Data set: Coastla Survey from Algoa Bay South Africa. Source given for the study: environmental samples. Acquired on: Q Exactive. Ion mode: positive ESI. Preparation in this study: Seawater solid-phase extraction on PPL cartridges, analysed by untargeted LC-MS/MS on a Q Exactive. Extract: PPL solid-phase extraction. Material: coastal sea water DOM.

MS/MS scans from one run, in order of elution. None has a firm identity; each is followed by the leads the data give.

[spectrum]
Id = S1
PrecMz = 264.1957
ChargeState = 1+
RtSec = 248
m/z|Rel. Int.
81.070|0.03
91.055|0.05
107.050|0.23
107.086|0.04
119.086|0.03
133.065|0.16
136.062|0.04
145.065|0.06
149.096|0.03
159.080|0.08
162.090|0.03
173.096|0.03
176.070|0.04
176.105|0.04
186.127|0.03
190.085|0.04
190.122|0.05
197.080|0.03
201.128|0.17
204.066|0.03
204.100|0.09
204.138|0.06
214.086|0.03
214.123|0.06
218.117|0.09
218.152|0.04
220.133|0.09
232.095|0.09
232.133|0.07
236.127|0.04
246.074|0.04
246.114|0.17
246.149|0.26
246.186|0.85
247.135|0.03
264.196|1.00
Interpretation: Likely Desvenlafaxine, CN(C)CC(c1ccc(O)cc1)C1(O)CCCCC1 (C16H25NO2, [M+H]+).
Fragment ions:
264.196: precursor
246.186: C16H24NO+ loss of H2O
220.133: C13H18NO2+ loss of C3H8
204.138: C13H18NO+ loss of C3H8O
201.128: C14H17O+ loss of C2H9NO
145.065: C10H9O+
133.065: C9H9O+
107.086: C8H11+
107.050: C7H7O+
91.055: C7H7+ benzyl/tropylium
81.070: C6H9+
Structure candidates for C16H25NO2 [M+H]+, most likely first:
Desvenlafaxine, CN(C)CC(c1ccc(O)cc1)C1(O)CCCCC1 0.71
not listed 0.29

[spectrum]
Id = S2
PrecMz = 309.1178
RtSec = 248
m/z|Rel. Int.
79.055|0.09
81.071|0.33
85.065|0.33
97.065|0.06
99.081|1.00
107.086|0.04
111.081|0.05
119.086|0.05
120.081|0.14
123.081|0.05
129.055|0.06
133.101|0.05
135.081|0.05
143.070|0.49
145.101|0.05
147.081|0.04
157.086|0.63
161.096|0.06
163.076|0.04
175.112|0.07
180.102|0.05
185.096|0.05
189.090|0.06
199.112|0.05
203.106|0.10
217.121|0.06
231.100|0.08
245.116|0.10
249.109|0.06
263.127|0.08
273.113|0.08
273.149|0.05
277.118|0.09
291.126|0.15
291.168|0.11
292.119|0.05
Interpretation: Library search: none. Tentative formulas, best first: C12H21O9+ 0.41. Fragments with one fitting formula: 157.086 C8H13O3+, 143.070 C7H11O3+, 129.055 C6H9O3+, 120.081 C8H10N+, 111.081 C7H11O+, 99.081 C6H11O+, 97.065 C6H9O+.

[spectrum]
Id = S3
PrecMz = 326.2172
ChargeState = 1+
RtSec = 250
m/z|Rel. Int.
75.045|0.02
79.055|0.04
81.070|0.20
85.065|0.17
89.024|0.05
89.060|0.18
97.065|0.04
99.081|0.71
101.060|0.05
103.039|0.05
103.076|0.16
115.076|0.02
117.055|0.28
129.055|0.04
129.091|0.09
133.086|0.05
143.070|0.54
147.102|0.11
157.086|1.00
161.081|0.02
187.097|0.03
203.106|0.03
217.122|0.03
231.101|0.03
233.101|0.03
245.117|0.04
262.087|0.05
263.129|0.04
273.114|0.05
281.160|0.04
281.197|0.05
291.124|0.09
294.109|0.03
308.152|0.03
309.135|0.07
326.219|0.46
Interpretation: Ion C14H32NO7+, likely [M+NH4]+ of C14H28O7; structure open. This scan alone may not settle the call.
Fragment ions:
326.219: precursor
281.197: C13H29O6+ loss of CH3NO
281.160: C12H25O7+ loss of C2H7N
157.086: C8H13O3+
147.102: C7H15O3+
143.070: C7H11O3+
129.091: C7H13O2+
117.055: C5H9O3+
103.076: C5H11O2+
103.039: C4H7O3+
101.060: C5H9O2+
99.081: C6H11O+
97.065: C6H9O+
89.060: C4H9O2+
89.024: C3H5O3+
85.065: C5H9O+
81.070: C6H9+
Structure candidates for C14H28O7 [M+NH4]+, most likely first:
CCOC(=O)CCOCCOCCOCCOCCOC 0.13
not listed 0.87

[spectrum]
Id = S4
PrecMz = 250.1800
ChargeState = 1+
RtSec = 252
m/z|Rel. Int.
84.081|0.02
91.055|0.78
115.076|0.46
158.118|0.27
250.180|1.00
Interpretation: Ion C15H24NO2+, likely [M]+ of C15H24NO2; structure open.
Fragment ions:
250.180: precursor
158.118: C8H16NO2+ loss of C7H8
115.076: C6H11O2+
91.055: C7H7+
Structure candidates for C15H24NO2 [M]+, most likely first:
COC(=O)CCCC[N+](C)(C)Cc1ccccc1 (in silico) 0.08
C[N+](C)(CCCCCC(=O)O)Cc1ccccc1 (in silico) 0.03
benzyl-dimethyl-(3-propanoyloxypropyl)azanium, CCC(=O)OCCC[N+](C)(C)Cc1ccccc1 0.03
not listed 0.86

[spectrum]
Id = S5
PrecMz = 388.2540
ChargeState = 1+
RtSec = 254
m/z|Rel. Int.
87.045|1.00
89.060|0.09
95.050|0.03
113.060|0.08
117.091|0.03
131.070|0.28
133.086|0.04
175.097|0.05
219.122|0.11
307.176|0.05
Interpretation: [M+NH4]+ of C16H34O9; best candidate, uncertain: Octaethylene glycol, OCCOCCOCCOCCOCCOCCOCCOCCO.
Fragment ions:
307.176: C14H27O7+ loss of C2H11NO2
175.097: C8H15O4+
131.070: C6H11O3+
113.060: C6H9O2+
89.060: C4H9O2+
87.045: C4H7O2+
Structure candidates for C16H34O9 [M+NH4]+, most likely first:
Octaethylene glycol, OCCOCCOCCOCCOCCOCCOCCOCCO 0.66
not listed 0.34

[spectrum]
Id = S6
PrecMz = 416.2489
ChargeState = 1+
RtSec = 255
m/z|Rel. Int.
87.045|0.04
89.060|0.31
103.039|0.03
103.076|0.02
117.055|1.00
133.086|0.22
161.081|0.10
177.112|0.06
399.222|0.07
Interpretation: Tentatively COC(=O)COCCOCCOCCOCCOCCOCCOCCO or a related isomer (C17H34O10, [M+NH4]+).
Fragment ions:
399.222: C17H35O10+ loss of NH3
177.112: C8H17O4+
161.081: C7H13O4+
117.055: C5H9O3+
89.060: C4H9O2+
Structure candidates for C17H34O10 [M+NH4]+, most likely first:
COC(=O)COCCOCCOCCOCCOCCOCCOCCO 0.38
not listed 0.62

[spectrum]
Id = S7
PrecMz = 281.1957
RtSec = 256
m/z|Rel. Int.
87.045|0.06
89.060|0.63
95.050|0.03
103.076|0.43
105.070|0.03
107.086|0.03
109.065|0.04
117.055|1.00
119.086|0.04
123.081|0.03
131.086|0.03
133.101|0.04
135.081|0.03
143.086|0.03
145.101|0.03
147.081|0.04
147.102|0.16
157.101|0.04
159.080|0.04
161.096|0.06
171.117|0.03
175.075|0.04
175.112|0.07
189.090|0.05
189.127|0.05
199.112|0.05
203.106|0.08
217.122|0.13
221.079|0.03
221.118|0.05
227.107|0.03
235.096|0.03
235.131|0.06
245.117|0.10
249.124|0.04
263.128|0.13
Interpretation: Ion C13H29O6+, likely [M+H]+ of C13H28O6; structure open.
Fragment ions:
147.102: C7H15O3+
147.081: C10H11O+
117.055: C5H9O3+
103.076: C5H11O2+
89.060: C4H9O2+
87.045: C4H7O2+

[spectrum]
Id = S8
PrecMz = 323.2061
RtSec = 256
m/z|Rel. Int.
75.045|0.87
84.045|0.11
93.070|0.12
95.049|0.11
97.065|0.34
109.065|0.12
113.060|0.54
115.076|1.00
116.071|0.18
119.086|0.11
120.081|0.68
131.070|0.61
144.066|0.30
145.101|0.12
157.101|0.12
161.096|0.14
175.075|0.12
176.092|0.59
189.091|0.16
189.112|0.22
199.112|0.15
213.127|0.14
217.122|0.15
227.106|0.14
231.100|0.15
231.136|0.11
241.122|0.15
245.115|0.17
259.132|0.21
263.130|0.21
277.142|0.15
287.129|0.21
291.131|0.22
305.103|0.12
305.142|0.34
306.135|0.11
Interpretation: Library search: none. No formula scored well. Fragments with one fitting formula: 144.066 C6H10NO3+, 131.070 C6H11O3+, 120.081 C8H10N+, 119.086 C9H11+, 116.071 C5H10NO2+, 115.076 C6H11O2+, 113.060 C6H9O2+, 109.065 C7H9O+, 97.065 C6H9O+, 95.049 C6H7O+, 93.070 C7H9+.

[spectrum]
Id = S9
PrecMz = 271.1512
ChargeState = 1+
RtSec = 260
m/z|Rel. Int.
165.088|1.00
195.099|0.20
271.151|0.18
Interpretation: Best ion formula, uncertain: C10H19N6O3+. Another ion of the same compound would help confirm this.
Fragment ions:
271.151: precursor
195.099: C7H11N6O+ loss of C3H8O2
165.088: C6H9N6+

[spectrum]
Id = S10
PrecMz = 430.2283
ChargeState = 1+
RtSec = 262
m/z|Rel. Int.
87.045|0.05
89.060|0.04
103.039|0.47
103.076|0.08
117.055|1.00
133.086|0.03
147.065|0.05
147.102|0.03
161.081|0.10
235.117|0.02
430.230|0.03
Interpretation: Likely COC(=O)COCCOCCOCCOCCOCCOCCOCC(=O)O (C17H32O11, [M+NH4]+).
Fragment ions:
430.230: precursor
161.081: C7H13O4+ from *CCOCCOCC(=O)OC
147.065: C6H11O4+
117.055: C5H9O3+ from *CCOCC(=O)OC
103.076: C5H11O2+
103.039: C4H7O3+
89.060: C4H9O2+
87.045: C4H7O2+
Structure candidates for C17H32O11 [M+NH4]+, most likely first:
COC(=O)COCCOCCOCCOCCOCCOCCOCC(=O)O 0.74
not listed 0.26

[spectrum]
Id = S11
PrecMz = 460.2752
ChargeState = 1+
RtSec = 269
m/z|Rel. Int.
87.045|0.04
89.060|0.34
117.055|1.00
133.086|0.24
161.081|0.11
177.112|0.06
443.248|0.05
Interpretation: Likely COC(=O)COCCOCCOCCOCCOCCOCCOCCOCCO (C19H38O11, [M+NH4]+). Likely class: Carboxylic acids and derivatives.
Fragment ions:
443.248: C19H39O11+ loss of NH3
177.112: C8H17O4+ from *CCOCCOCCOCCO
161.081: C7H13O4+
117.055: C5H9O3+
89.060: C4H9O2+ from *CCOCCO
87.045: C4H7O2+
Structure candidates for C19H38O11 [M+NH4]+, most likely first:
COC(=O)COCCOCCOCCOCCOCCOCCOCCOCCO 0.74
O=C(O)CCOCCOCCOCCOCCOCCOCCOCCOCCO 0.05
not listed 0.21

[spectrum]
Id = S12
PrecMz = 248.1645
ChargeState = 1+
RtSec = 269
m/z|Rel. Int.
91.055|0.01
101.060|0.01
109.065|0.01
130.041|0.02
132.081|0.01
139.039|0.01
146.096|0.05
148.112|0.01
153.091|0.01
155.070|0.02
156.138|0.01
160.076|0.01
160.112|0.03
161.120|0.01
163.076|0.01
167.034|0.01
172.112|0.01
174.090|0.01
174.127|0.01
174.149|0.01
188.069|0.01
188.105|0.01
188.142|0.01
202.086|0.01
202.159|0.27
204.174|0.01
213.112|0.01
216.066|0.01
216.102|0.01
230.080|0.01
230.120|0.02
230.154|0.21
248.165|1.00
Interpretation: Ion C15H22NO2+, likely [M+H]+ of C15H21NO2; structure open.
Fragment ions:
248.165: precursor
230.154: C15H20NO+ loss of H2O
202.159: C14H20N+ loss of CH2O2
174.127: C12H16N+ loss of C3H6O2
172.112: C12H14N+ loss of C3H8O2
160.112: C11H14N+ loss of C4H8O2
156.138: C9H18NO+ loss of C6H4O
146.096: C10H12N+
91.055: C7H7+

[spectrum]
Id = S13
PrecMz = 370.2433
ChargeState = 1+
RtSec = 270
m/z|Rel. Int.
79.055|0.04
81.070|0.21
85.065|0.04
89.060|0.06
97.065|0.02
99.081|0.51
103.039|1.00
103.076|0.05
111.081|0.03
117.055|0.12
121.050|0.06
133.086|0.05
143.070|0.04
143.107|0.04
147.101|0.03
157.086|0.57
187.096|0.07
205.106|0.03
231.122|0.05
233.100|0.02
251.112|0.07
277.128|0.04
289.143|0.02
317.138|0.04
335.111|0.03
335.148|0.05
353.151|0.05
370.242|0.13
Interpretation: Ion C16H36NO8+, likely [M+NH4]+ of C16H32O8; structure open. This scan alone may not settle the call.
Fragment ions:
370.242: precursor
187.096: C9H15O4+
157.086: C8H13O3+
121.050: C4H9O4+
117.055: C5H9O3+
103.076: C5H11O2+
103.039: C4H7O3+
99.081: C6H11O+
89.060: C4H9O2+
81.070: C6H9+
Structure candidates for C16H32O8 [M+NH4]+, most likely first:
COC(=O)COCCOCCOCCOCCOCCOC(C)C 0.12
CCOC(=O)CCOCCOCCOCCOCCOCCOC 0.05
not listed 0.83

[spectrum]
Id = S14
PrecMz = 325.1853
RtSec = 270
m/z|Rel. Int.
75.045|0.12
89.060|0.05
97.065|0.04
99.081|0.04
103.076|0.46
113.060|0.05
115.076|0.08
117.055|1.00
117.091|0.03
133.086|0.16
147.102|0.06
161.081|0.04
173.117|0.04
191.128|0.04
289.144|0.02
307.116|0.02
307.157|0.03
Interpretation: Tentatively COCCOCCOCCOCCOCCOCC(=O)OC or a related isomer (C14H28O8, [M+H]+).
Fragment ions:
173.117: C9H17O3+
161.081: C7H13O4+
147.102: C7H15O3+
117.055: C5H9O3+
115.076: C6H11O2+
113.060: C6H9O2+
103.076: C5H11O2+
97.065: C6H9O+
89.060: C4H9O2+
75.045: C3H7O2+
Structure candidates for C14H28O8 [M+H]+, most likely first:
COCCOCCOCCOCCOCCOCC(=O)OC 0.16
not listed 0.84

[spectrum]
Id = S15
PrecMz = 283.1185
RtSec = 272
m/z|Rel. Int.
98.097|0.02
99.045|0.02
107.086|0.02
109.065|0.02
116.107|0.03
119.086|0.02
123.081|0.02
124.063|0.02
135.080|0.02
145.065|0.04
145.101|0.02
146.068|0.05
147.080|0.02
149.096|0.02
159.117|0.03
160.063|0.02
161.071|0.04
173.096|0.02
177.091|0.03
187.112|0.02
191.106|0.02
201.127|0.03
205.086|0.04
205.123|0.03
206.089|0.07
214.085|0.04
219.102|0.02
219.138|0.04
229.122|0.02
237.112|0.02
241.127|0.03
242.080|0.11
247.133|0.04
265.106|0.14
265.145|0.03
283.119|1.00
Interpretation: Likely calcium adduct ion: CaC11H24O4Na+.
